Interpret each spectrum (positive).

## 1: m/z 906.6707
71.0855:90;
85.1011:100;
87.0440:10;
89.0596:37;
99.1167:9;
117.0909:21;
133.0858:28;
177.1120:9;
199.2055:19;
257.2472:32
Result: Ion C45H96NO16+, likely [M+NH4]+ of C45H92O16; structure open. Class: Organooxygen compounds. tR 8.0 min.
Chance of each structure for C45H92O16 [M+NH4]+: 0.22 CCCCCCCCCCOCC(C)OCC(C)OCC(C)OCC(C)OCC(C)OCCOCCOCCOCCOCCOCCOCCOCCOCCOCCO (in silico); 0.78 not listed
Assigned peaks: 257.2472 C16H33O2+; 199.2055 C13H27O+; 177.1120 C8H17O4+; 133.0858 C6H13O3+; 117.0909 C6H13O2+; 99.1167 C7H15+; 89.0596 C4H9O2+; 87.0440 C4H7O2+; 85.1011 C6H13+; 71.0855 C5H11+

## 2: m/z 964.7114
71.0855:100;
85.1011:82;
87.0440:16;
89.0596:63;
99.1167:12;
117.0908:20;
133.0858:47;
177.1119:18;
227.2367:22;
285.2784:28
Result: Ion formula probably C48H102NO17+. A better scan would help confirm this. tR 8.4 min.
Chance of each structure for C48H98O17 [M+NH4]+: 0.12 CCCCCCCCCCOCC(C)OCC(C)OCC(C)OCC(C)OCC(C)OCC(C)OCCOCCOCCOCCOCCOCCOCCOCCOCCOCCO (in silico); 0.88 not listed
Assigned peaks: 285.2784 C18H37O2+; 227.2367 C15H31O+; 177.1119 C8H17O4+; 133.0858 C6H13O3+; 117.0908 C6H13O2+; 99.1167 C7H15+; 89.0596 C4H9O2+; 87.0440 C4H7O2+; 85.1011 C6H13+; 71.0855 C5H11+

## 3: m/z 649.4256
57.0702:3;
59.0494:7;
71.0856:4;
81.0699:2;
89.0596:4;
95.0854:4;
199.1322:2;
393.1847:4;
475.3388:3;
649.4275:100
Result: Ion formula probably C35H62NaO9+. Another ion of the same compound would help confirm this. tR 9.2 min.
Assigned peaks: 649.4275 C35H62NaO9+ (precursor); 475.3388 C27H48NaO5+ (loss of C8H14O4); 199.1322 C11H19O3+; 95.0854 C7H11+; 81.0699 C6H9+; 71.0856 C5H11+; 59.0494 C3H7O+; 57.0702 C4H9+

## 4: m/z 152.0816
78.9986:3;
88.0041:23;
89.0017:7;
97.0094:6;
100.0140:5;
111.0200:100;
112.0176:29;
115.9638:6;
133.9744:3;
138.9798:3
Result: Ion formula probably C7H10N3O+. The call may need more than this one scan. Some main peaks are unassigned, so the spectrum may be mixed. tR 9.7 min.

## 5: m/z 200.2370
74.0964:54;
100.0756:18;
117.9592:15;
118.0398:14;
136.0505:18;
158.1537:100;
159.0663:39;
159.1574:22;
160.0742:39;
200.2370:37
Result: The ion is C13H30N+. Some main peaks are unassigned, so the spectrum may be mixed. tR 9.8 min.

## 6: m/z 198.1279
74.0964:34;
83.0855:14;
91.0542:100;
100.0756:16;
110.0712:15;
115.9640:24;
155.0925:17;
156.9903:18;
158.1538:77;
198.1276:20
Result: The ion is C14H16N+. Some main peaks are unassigned, so the spectrum may be mixed. tR 9.9 min.

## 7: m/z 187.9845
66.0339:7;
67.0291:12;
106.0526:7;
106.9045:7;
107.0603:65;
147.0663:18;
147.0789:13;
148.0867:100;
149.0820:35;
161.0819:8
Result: By mass alone: 67.0291 C3H3N2+. tR 11.2 min.

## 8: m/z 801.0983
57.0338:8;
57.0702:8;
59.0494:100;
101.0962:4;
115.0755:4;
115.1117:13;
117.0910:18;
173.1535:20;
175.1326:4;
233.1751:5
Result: By mass alone: 173.1535 C10H21O2+, 117.0910 C6H13O2+, 115.1117 C7H15O+, 59.0494 C3H7O+, 57.0702 C4H9+, 57.0338 C3H5O+. tR 11.3 min.

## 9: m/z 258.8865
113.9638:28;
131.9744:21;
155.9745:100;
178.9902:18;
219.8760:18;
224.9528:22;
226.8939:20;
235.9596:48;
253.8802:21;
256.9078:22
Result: Likely inorganic or metal-containing ion. tR 12.4 min.

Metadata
Source given for the study: built environment
MS platform: Q Exactive
This injection: method: C18 positive ESI Q Exactive Plus; setting: office building; material: vinyl surface swab; extract: 50% ethanol; surface location: floor_addIfOfficeOrLab
Title: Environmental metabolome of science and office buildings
